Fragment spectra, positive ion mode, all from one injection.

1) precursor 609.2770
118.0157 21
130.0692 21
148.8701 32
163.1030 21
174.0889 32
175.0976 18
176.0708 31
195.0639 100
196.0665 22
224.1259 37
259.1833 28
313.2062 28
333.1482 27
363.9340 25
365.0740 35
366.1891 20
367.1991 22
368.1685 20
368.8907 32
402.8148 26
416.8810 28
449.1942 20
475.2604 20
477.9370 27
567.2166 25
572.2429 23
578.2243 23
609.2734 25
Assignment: Tentatively Reserpine, COC(=O)C1C2CC3c4[nH]c5cc(OC)ccc5c4CCN3CC2CC(OC(=O)c2cc(OC)c(OC)c(OC)c2)C1OC (C33H40N2O9, [M+H]+). It comes off at 4.4 min.

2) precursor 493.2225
63.0343 12
76.0515 7
139.8907 7
143.0916 8
160.1072 6
167.0925 7 C6H16ClN2O+
167.9297 9
178.0837 9 C10H12NO2+
181.8163 8
196.9438 6
207.1450 7
210.1263 24
211.1333 17 C12H19O3+
238.1098 11
242.7948 10
250.1756 14
263.1622 7 C16H23O3+
265.2424 8
266.1518 100
267.1570 34
268.1762 21
273.0200 9
332.8685 11
340.0203 9
350.8775 8
420.8567 7
429.1451 9
439.8531 10
Assignment: C29H34ClN2O3+; most likely C29H33ClN2O3 as [M+H]+. No structure assigned. Estimated probability 0.90. It comes off at 4.7 min.
Candidates for C29H33ClN2O3 [M+H]+, with the chance of each: loperamide oxide, CN(C)C(=O)C(CC[N+]1([O-])CCC(O)(c2ccc(Cl)cc2)CC1)(c1ccccc1)c1ccccc1, p=48% | CN(C)C(=O)C(CCN1CCC(O)(c2ccc(Cl)cc2)C(O)C1)(c1ccccc1)c1ccccc1 (in silico), p=7% | something else, p=45%

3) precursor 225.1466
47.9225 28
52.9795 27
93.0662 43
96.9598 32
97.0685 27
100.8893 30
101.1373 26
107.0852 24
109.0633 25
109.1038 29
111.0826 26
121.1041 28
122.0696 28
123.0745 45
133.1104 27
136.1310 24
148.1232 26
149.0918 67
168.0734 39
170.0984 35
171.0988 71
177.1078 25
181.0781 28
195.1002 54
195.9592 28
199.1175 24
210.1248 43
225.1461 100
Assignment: Ion formula probably C13H21O3+. This scan alone may not settle the call. Some main peaks are unassigned, so the spectrum may be mixed. It comes off at 4.7 min.

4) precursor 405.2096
79.8968 11
113.9623 10
117.0663 10
117.9033 9
120.0745 8
143.0941 10
146.9603 12
148.1183 9
160.0796 9
163.1361 9
169.0459 8 C12H6F+
172.0402 11
175.1767 7
183.0585 70 C13H8F+
184.0573 11 C12H7FN+
188.0443 7
188.1398 18
201.0480 14
203.0646 100 C13H9F2+
203.1625 8
204.0706 24
230.1794 9
250.1756 7
281.1604 8
283.7763 12
314.1758 12
357.2331 11
363.8240 9
Assignment: Tentatively flunarizine, Fc1ccc(C(c2ccc(F)cc2)N2CCN(CC=Cc3ccccc3)CC2)cc1 (C26H26F2N2, [M+H]+). Estimated probability 0.61. It comes off at 4.9 min.
Candidates for C26H26F2N2 [M+H]+, with the chance of each: flunarizine, Fc1ccc(C(c2ccc(F)cc2)N2CCN(CC=Cc3ccccc3)CC2)cc1, p=61% | something else, p=39%

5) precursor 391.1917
48.9922 11
70.9350 11
89.0756 11
93.0278 15
142.0199 13
164.0627 13
165.0690 87 C13H9+
166.0753 98
166.1035 17
166.1445 12
167.0810 21
176.9779 12
177.8979 14
193.0685 18
194.1561 29
201.0438 100
202.0479 12
203.0434 21
203.0830 13 C16H11+ (loss of C9H17ClN2)
204.0450 20
207.0534 12
214.9167 13
261.0130 12
270.1238 14 C20H16N+ (loss of C5H12ClN)
287.9220 11
290.2446 12
298.8790 13
321.3603 14
Assignment: Tentatively Meclizine, Cc1cccc(CN2CCN(C(c3ccccc3)c3ccc(Cl)cc3)CC2)c1 (C25H27ClN2, [M+H]+). Class: Benzene and substituted derivatives. Estimated probability 0.61. It comes off at 4.9 min.
Candidates for C25H27ClN2 [M+H]+, with the chance of each: Meclizine, Cc1cccc(CN2CCN(C(c3ccccc3)c3ccc(Cl)cc3)CC2)c1, p=61% | something else, p=39%

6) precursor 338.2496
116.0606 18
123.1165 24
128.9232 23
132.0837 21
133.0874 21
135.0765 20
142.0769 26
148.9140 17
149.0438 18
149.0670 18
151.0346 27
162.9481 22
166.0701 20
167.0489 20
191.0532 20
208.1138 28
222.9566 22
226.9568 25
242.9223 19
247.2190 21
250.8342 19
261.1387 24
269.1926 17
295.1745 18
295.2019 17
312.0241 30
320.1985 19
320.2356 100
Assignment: Ion formula probably C20H36NOS+. Some main peaks are unassigned, so the spectrum may be mixed. It comes off at 5.0 min.

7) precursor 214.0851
56.0178 8
73.0544 9
75.9578 11
76.8730 12
95.0331 12
109.0965 13
140.0450 15
141.0632 8
144.0742 12
149.0402 9
154.9934 10
163.9200 10
166.0610 10
167.0716 83
167.1006 15
168.0792 21 C12H10N+ (loss of CH2O2)
169.0783 25
170.0987 12
171.1042 21
172.1107 14
174.9686 9
178.0625 11 C13H8N+ (loss of 2 H2O)
183.0934 10
195.0658 11
196.0730 100 C13H10NO+ (loss of H2O)
197.0780 11
198.0768 8
198.1188 9
Assignment: Tentatively N-phenylanthranilic acid, O=C(O)c1ccccc1Nc1ccccc1 (C13H11NO2, [M+H]+). Estimated probability 0.61. It comes off at 5.2 min.
Candidates for C13H11NO2 [M+H]+, with the chance of each: N-phenylanthranilic acid, O=C(O)c1ccccc1Nc1ccccc1, p=61% | something else, p=39%

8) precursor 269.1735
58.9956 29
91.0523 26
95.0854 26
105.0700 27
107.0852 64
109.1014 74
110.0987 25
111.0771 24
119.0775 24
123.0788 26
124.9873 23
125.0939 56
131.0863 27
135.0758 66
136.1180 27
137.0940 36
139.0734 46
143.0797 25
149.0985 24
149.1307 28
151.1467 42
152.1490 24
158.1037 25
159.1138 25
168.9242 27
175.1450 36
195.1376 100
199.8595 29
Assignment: Ion formula probably C15H25O4+. It comes off at 5.4 min.

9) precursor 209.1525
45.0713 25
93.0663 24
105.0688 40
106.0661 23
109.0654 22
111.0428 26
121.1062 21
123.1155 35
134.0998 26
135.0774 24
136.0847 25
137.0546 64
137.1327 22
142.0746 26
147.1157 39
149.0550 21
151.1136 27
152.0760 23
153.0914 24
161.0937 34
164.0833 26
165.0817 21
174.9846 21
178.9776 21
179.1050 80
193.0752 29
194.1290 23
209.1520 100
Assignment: Ion formula probably C13H21O2+. Some main peaks are unassigned, so the spectrum may be mixed. It comes off at 5.8 min.

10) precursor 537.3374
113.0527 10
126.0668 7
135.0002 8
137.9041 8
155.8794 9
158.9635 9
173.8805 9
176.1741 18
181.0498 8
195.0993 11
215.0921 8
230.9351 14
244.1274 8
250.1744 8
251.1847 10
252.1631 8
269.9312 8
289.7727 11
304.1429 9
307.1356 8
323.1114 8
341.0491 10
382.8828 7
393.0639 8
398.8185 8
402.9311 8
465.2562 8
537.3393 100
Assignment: Ion formula probably C28H50NaO8+. This scan alone may not settle the call. It comes off at 5.9 min.

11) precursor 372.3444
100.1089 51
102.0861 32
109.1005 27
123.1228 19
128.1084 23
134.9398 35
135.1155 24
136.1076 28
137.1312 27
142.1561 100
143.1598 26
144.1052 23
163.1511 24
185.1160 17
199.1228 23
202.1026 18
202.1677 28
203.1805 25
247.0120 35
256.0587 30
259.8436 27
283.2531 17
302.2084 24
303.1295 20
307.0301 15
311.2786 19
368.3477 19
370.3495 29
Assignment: Ion formula probably C22H46NO3+. This scan alone may not settle the call. Some main peaks are unassigned, so the spectrum may be mixed. It comes off at 6.0 min.

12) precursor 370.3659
100.1117 35 C6H14N+
101.8711 5
116.1002 6
121.1060 6
130.1145 5
131.0037 5
142.0720 5
142.1584 100 C9H20N+
143.1618 17
155.1370 5
173.0099 6
195.9033 5
202.1760 21
203.1833 8
221.0848 5
236.1022 4
249.2632 5
324.3203 5
342.1926 5
347.8565 5
370.3651 21 C23H48NO2+ precursor
Assignment: Ion formula probably C23H48NO2+. This scan alone may not settle the call. Estimated probability 0.79. It comes off at 6.0 min.

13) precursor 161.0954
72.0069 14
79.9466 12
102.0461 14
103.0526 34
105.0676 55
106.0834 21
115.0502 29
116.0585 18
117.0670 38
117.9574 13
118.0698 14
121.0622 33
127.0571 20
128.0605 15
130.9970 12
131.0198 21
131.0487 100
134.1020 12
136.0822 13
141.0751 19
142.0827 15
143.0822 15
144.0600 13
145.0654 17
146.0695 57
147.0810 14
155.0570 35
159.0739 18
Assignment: Ion formula probably C11H13O+. This scan alone may not settle the call. Some main peaks are unassigned, so the spectrum may be mixed. It comes off at 6.0 min.

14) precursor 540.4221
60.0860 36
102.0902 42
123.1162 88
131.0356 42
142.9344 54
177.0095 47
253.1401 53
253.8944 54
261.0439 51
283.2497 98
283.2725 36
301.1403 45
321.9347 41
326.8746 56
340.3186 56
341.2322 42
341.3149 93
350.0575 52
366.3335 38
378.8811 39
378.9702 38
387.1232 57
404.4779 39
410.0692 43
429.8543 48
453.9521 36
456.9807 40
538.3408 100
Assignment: Ion formula probably C31H58NO6+. This scan alone may not settle the call. Some main peaks are unassigned, so the spectrum may be mixed. It comes off at 6.2 min.

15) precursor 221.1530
91.0557 59 C7H7+ (loss of C7H14O2)
95.0815 28
103.0518 33
104.0401 32
105.0689 84 C8H9+ (loss of C6H12O2)
107.0521 36
107.0889 31
108.0863 32
109.0637 31 C7H9O+ (loss of C7H12O)
109.1002 88 C8H13+ (loss of C6H8O2)
111.0823 27
119.0851 87 C9H11+ (loss of C5H10O2)
122.0673 63
123.0501 28
132.0835 30
133.0976 92
135.0790 32 C9H11O+ (loss of C5H10O)
135.1104 37
136.0914 34
137.0952 68 C9H13O+ (loss of C5H8O)
138.0661 56
143.0868 32 C11H11+ (loss of C3H10O2)
145.0992 100 C11H13+ (loss of C3H8O2)
147.0784 30 C10H11O+ (loss of C4H10O)
157.0618 32
163.0750 52 C10H11O2+ (loss of C4H10)
163.1095 62 C11H15O+ (loss of C3H6O)
173.0894 33
Assignment: Ion formula probably C14H21O2+. Estimated probability 0.80. It comes off at 6.4 min.

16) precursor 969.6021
95.0815 11
97.0362 10 C2H6N2NaO+
102.0923 13 C5H12NO+
143.0163 15
177.1579 9 C8H21N2O2+
179.0332 10
220.2187 10
300.8883 12
320.8003 11
343.2208 11
345.1779 9
362.1970 9
404.2420 11
418.2312 10
423.3429 9
452.1646 11
453.2965 18
454.1220 10
457.3645 10
458.3479 9
459.3285 9
496.2902 100
497.2947 37
498.4112 9
537.3936 30
538.3918 16
539.4069 10
969.6075 14 C56H88N2NaO6P2+ precursor
Assignment: Ion formula probably C56H88N2NaO6P2+. Another ion of the same compound would help confirm this. Estimated probability 0.71. It comes off at 7.4 min.

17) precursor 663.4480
162.0977 21
181.1378 21
203.0572 19
272.0307 20
273.2204 19 C19H29O+
289.1185 25
307.1137 25 C23H15O+
315.1992 24
318.8387 20
327.0788 27
361.6779 20
361.7044 22
383.1335 31
384.1448 26
401.2202 35 C24H34O3P+
439.2009 45 C26H32O4P+
440.2080 23
462.1435 23
472.3485 25
495.2628 70 C30H40O4P+ (loss of C12H24)
496.2680 19
551.3247 100 C34H48O4P+ (loss of C8H16)
552.3346 68
594.8341 20
607.3881 31 C38H56O4P+ (loss of C4H8)
623.3722 32
661.4425 33
661.4990 22
Assignment: [M+H]+ of C42H63O4P; a weak lead is Tris(2,4-di-tert-butylphenyl)phosphate, CC(C)(C)c1ccc(OP(=O)(Oc2ccc(C(C)(C)C)cc2C(C)(C)C)Oc2ccc(C(C)(C)C)cc2C(C)(C)C)c(C(C)(C)C)c1 or something close to it. Estimated probability 0.58. It comes off at 7.5 min.
Candidates for C42H63O4P [M+H]+, with the chance of each: Tris(2,4-di-tert-butylphenyl)phosphate, CC(C)(C)c1ccc(OP(=O)(Oc2ccc(C(C)(C)C)cc2C(C)(C)C)Oc2ccc(C(C)(C)C)cc2C(C)(C)C)c(C(C)(C)C)c1, p=43% | something else, p=57%

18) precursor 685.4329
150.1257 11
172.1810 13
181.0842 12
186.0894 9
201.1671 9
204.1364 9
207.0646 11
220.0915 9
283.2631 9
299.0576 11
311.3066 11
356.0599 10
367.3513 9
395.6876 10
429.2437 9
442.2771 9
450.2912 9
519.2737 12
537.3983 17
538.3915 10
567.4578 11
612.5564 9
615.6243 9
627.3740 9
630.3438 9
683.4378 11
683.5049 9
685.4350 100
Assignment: Ion formula probably C42H63NaO4P+. Another ion of the same compound would help confirm this. It comes off at 7.7 min.

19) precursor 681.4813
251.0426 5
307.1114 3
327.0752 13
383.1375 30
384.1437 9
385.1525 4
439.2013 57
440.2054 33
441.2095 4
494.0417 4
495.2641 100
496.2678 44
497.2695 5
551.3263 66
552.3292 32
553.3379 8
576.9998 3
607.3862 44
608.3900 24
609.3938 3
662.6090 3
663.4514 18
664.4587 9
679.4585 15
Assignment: Ion formula probably C42H67NO4P+. What was isolated is the M+1 isotope of that ion. Estimated probability 0.72. It comes off at 8.3 min.

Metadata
Acquired on: maXis
Preparation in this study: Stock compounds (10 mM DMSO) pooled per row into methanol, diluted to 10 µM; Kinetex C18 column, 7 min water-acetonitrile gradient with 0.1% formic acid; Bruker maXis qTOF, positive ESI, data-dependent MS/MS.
Dose: 10 µM
Extract: methanol
Run type: standard
Project: NIH Pharmacologically Active Library
Repository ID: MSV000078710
